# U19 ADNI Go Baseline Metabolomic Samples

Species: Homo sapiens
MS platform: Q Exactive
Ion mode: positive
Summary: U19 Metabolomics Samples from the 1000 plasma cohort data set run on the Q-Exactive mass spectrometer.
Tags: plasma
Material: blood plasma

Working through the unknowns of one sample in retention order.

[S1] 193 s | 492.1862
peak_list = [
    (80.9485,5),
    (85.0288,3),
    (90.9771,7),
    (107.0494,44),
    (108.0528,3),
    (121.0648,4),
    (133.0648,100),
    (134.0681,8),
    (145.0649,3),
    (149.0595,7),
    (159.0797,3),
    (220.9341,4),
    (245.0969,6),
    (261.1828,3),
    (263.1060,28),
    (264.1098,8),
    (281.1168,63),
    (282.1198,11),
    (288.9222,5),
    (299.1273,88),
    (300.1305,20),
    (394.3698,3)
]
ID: [M+NH4]+ of C24H26O10; a weak lead is Enterolactone 3''-glucuronide, O=C1OCC(Cc2cccc(OC3OC(C(=O)O)C(O)C(O)C3O)c2)C1Cc1cccc(O)c1 or something close to it. Class: Lignan glycosides. Estimated probability 0.52.
Candidates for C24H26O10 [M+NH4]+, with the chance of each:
  Enterolactone 3''-glucuronide, O=C1OCC(Cc2cccc(OC3OC(C(=O)O)C(O)C(O)C3O)c2)C1Cc1cccc(O)c1: 0.26
  Enterolactone 3'-glucuronide, O=C1OCC(Cc2cccc(O)c2)C1Cc1cccc(OC2OC(C(=O)O)C(O)C(O)C2O)c1: 0.24
  other: 0.50
Fragment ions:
  107.0494 C7H7O+
  133.0648 C9H9O+
  149.0595 C9H9O2+
  245.0969 C18H13O+
  263.1060 C18H15O2+
  281.1168 C18H17O3+
  299.1273 C18H19O4+

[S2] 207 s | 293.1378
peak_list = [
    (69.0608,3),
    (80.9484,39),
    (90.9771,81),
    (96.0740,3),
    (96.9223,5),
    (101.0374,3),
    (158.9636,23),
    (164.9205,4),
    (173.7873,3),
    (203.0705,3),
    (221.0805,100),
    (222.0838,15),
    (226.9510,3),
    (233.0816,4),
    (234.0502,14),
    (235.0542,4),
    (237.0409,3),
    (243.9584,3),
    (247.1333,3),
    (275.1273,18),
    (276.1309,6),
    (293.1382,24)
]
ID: Best ion formula, uncertain: C16H21O5+. Some main peaks are unassigned, so the spectrum may be mixed.

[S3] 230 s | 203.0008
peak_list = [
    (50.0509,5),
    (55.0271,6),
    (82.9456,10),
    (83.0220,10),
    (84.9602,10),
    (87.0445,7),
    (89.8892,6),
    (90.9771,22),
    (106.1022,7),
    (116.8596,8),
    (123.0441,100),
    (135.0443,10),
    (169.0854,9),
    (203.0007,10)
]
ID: Neutral losses: SO3 to 123.0441. Fragments with one fitting formula: 123.0441 C7H7O2+. Candidate ion formulas, none certain: C7H7O5S+, score 0.37.

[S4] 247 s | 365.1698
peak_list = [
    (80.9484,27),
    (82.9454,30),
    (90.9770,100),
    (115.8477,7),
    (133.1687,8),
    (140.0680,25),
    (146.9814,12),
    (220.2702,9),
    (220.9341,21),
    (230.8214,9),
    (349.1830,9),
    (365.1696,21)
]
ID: Best ion formula, uncertain: C14H31NaO7P+. Another ion of the same compound would help confirm this. Some main peaks are unassigned, so the spectrum may be mixed.

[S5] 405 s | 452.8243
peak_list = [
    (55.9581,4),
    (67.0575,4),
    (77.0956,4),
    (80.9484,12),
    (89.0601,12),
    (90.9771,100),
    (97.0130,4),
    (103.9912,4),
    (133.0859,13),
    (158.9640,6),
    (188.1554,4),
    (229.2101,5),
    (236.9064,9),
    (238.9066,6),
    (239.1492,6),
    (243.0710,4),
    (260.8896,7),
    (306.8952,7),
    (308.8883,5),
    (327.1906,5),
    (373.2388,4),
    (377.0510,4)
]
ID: Likely inorganic or metal-containing ion. Estimated probability 0.80.

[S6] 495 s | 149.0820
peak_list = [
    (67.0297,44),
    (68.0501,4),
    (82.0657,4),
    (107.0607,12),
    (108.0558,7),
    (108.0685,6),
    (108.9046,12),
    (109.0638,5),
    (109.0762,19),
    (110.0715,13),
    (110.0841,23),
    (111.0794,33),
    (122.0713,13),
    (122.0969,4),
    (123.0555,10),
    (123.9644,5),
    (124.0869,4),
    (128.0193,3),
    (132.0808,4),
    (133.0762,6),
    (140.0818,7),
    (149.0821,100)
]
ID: C7H9N4+; most likely C7H8N4 as [M+H]+. No structure assigned. Estimated probability 0.75.
Candidates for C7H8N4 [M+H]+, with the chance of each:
  (2,6-dimethylpyrimidin-4-yl)cyanamide, Cc1cc(NC#N)nc(C)n1: 0.40
  (4,6-Dimethylpyrimidin-2-yl)cyanamide, Cc1cc(C)nc(NC#N)n1: 0.14
  5,7-dimethyl-[1,2,4]triazolo[1,5-a]pyrimidine, Cc1cc(C)n2ncnc2n1: 0.10
  other: 0.36
Fragment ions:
  67.0297 C3H3N2+
  68.0501 C4H6N+
  82.0657 C5H8N+
  107.0607 C6H7N2+
  108.0558 C5H6N3+
  108.0685 C6H8N2+•
  109.0638 C5H7N3+•
  109.0762 C6H9N2+
  110.0715 C5H8N3+
  122.0713 C6H8N3+
  149.0821 precursor
